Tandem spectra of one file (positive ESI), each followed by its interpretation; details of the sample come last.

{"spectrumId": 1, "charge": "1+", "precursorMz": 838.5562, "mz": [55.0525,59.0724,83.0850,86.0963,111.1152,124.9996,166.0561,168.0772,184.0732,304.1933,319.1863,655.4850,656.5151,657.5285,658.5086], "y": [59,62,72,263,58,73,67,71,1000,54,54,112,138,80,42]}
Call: Tentatively the lipid PC 38:6;O2 (C46H80NO10P, [M+H]+). A better scan would help confirm this. Estimated probability 0.67. tR 494 s.
Peak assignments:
656.5151 C41H71NO3P+
655.4850 C41H68O4P+
168.0772 C5H15NO3P+
124.9996 C2H6O4P+
86.0963 C5H12N+
83.0850 C6H11+

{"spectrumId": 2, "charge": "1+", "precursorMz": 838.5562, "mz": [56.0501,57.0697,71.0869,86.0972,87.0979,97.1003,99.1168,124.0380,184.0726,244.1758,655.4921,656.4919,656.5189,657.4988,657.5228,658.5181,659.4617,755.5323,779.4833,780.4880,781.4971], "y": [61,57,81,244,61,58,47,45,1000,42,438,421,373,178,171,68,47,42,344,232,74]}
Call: Best ion formula, uncertain: C46H81NO10P+. Estimated probability 0.58. tR 487 s.
Peak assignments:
781.4971 C43H74O10P+
780.4880 C43H73O10P+•
779.4833 C43H72O10P+
659.4617 C36H68O8P+
657.4988 C41H70O4P+
99.1168 C7H15+
97.1003 C7H13+
86.0972 C5H12N+
57.0697 C4H9+
56.0501 C3H6N+

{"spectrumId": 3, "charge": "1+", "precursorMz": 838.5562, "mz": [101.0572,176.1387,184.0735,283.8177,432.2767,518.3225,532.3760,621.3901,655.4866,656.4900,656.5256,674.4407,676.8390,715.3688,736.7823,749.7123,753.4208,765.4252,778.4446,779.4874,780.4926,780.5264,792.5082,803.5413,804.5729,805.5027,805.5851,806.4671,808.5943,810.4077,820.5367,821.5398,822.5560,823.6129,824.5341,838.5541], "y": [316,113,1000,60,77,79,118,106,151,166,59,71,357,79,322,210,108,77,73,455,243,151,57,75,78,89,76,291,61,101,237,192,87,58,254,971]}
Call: Best ion formula, uncertain: C46H81NO10P+. A better scan would help confirm this. tR 494 s.

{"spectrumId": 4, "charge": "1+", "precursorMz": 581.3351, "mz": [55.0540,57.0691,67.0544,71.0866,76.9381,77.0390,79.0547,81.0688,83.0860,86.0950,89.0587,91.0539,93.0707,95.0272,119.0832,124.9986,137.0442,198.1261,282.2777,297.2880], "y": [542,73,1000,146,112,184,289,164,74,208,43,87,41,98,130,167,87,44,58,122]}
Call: Low-mass fragments fit 91.0539 C7H7+, 83.0860 C6H11+, 81.0688 C6H9+, 79.0547 C6H7+, 77.0390 C6H5+, 67.0544 C5H7+, 57.0691 C4H9+, 55.0540 C4H7+. No confident formula. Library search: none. tR 497 s.

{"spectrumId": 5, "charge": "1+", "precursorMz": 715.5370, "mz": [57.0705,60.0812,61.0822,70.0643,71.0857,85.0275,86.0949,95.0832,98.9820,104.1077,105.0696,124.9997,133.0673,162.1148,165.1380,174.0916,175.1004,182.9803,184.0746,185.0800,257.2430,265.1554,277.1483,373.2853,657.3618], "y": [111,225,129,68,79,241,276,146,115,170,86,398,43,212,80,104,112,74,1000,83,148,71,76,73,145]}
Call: Best ion formula, uncertain: C39H76N2O7P+. tR 496 s.
Peak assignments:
182.9803 C2H4N2O6P+
174.0916 C11H12NO+
165.1380 C10H17N2+
162.1148 C10H14N2+•
124.9997 C2H6O4P+
105.0696 C8H9+
104.1077 C5H14NO+
85.0275 C4H5O2+
71.0857 C5H11+
70.0643 C4H8N+
60.0812 C3H10N+
57.0705 C4H9+

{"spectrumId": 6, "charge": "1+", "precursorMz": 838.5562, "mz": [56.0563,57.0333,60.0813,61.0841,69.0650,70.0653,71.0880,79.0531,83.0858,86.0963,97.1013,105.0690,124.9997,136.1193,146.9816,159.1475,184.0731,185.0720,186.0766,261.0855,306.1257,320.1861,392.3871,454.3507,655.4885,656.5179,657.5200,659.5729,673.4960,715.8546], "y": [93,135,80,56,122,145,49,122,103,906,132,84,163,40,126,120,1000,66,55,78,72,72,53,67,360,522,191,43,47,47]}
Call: Probably PC 38:6;O2, C46H80NO10P, as [M+H]+. Estimated probability 0.75. tR 486 s.
Peak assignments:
673.4960 C41H70O5P+
454.3507 C26H48NO5+
392.3871 C26H50NO+
320.1861 C18H26NO4+
124.9997 C2H6O4P+
105.0690 C8H9+
97.1013 C7H13+
86.0963 C5H12N+
83.0858 C6H11+
79.0531 C6H7+
70.0653 C4H8N+
60.0813 C3H10N+
57.0333 C3H5O+

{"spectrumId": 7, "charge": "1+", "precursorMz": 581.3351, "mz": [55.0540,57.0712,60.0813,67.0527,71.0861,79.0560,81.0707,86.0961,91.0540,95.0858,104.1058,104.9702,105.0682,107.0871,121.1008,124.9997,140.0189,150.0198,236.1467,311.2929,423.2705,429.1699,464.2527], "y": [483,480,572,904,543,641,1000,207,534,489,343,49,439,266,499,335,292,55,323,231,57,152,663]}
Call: Low-mass fragments fit 121.1008 C9H13+, 95.0858 C7H11+, 91.0540 C7H7+, 86.0961 C5H12N+, 71.0861 C5H11+, 60.0813 C3H10N+, 55.0540 C4H7+. Possible markers: 91.0540 (benzyl or tropylium), 86.0961 (leucine or isoleucine immonium). No confident formula. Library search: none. tR 498 s.

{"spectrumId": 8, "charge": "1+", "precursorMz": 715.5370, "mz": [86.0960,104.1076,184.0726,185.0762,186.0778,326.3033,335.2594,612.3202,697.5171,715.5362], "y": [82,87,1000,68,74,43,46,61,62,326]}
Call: Best ion formula, uncertain: C39H76N2O7P+. tR 488 s.
Peak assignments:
715.5362 C39H76N2O7P+ precursor
326.3033 C20H40NO2+
104.1076 C5H14NO+
86.0960 C5H12N+

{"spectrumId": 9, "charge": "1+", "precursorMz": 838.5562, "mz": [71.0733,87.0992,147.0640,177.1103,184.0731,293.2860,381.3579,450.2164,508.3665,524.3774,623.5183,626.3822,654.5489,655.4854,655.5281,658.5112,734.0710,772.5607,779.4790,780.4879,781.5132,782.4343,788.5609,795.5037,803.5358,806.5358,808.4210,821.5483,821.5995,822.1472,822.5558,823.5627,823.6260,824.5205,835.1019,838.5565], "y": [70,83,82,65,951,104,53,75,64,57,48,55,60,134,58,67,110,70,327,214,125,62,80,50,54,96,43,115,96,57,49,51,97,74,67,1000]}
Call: Tentatively the lipid PC 38:6;O2 (C46H80NO10P, [M+H]+). A better scan would help confirm this. Estimated probability 0.68. tR 491 s.
Peak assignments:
838.5565 C46H81NO10P+ precursor
806.5358 C45H77NO9P+
780.4879 C43H73O10P+•
655.4854 C41H68O4P+
626.3822 C33H57NO8P+
450.2164 C27H33NO3P+
147.0640 C6H11O4+

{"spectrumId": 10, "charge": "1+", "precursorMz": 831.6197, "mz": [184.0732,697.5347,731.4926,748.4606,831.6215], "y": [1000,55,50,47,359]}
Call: Best ion formula, uncertain: C45H88N2O9P+. Estimated probability 0.52. tR 485 s.
Peak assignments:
831.6215 C45H88N2O9P+ precursor
731.4926 C38H72N2O9P+

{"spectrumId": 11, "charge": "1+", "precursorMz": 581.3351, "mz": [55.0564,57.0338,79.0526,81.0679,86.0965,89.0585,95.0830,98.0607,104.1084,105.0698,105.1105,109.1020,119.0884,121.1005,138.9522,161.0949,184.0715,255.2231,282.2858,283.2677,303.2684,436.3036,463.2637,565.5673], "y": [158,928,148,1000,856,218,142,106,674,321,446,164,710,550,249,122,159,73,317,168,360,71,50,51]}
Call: Low-mass fragments fit 121.1005 C9H13+, 105.0698 C8H9+, 98.0607 C5H8NO+, 86.0965 C5H12N+, 57.0338 C3H5O+. No confident formula. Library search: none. tR 498 s.

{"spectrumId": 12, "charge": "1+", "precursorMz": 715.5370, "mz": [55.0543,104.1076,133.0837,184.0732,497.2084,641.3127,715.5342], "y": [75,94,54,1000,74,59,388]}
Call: Tentatively the lipid SM 34:3;O3 (C39H75N2O7P, [M+H]+). Estimated probability 0.52. tR 495 s.
Peak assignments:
715.5342 C39H76N2O7P+ precursor
104.1076 C5H14NO+
55.0543 C4H7+

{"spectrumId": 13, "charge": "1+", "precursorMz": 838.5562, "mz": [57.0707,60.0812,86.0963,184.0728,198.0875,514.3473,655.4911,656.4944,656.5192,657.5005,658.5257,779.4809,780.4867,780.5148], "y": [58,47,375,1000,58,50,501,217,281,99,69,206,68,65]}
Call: Tentatively the lipid PC 38:6;O2 (C46H80NO10P, [M+H]+). A better scan would help confirm this. Estimated probability 0.69. tR 486 s.
Peak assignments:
780.5148 C43H75NO9P+
779.4809 C43H72O10P+
656.5192 C34H75NO8P+
514.3473 C24H53NO8P+
198.0875 C6H17NO4P+
86.0963 C5H12N+
60.0812 C3H10N+
57.0707 C4H9+

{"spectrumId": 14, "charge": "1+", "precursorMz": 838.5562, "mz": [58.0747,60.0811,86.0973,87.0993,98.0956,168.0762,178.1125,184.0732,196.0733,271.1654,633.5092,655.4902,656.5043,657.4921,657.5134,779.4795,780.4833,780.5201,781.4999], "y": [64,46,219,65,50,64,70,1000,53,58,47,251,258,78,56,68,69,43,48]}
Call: Best ion formula, uncertain: C46H81NO10P+. Estimated probability 0.58. tR 490 s.
Peak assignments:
781.4999 C43H74O10P+
780.5201 C43H75NO9P+
780.4833 C42H71NO10P+
656.5043 C44H66NO3+
633.5092 C39H69O6+
271.1654 C11H28O5P+
196.0733 C6H15NO4P+
98.0956 C6H12N+
60.0811 C3H10N+

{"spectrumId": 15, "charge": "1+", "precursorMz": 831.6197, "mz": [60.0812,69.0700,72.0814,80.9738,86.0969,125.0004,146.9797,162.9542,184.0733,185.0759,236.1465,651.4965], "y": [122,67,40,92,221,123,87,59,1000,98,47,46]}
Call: Best ion formula, uncertain: C45H88N2O9P+. Estimated probability 0.57. tR 485 s.
Peak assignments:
162.9542 C2N2O5P+
125.0004 C2H6O4P+
86.0969 C5H12N+
80.9738 H2O3P+
72.0814 C4H10N+
69.0700 C5H9+
60.0812 C3H10N+

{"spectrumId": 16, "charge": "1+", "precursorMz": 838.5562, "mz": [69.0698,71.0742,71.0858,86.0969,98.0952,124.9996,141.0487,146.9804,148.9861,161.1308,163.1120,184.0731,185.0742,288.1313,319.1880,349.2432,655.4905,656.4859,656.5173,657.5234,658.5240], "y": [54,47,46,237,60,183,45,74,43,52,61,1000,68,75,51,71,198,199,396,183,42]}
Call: C46H81NO10P+; most likely C46H80NO10P as [M+H]+. No structure assigned. Class: Glycerophospholipids. Estimated probability 0.75. tR 487 s.
Peak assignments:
656.5173 C41H71NO3P+
319.1880 C19H27O4+
163.1120 C11H15O+
124.9996 C2H6O4P+
86.0969 C5H12N+
71.0858 C5H11+
69.0698 C5H9+

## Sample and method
Sample origin: Tunicata
Acquired on: 6545 Q-TOF LC/MS
Study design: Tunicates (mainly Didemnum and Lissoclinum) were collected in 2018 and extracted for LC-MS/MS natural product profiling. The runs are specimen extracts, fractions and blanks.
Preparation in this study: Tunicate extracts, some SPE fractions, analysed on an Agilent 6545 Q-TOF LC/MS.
Method: Agilent 6545 Q-TOF LC/MS
Material: tunicate
Data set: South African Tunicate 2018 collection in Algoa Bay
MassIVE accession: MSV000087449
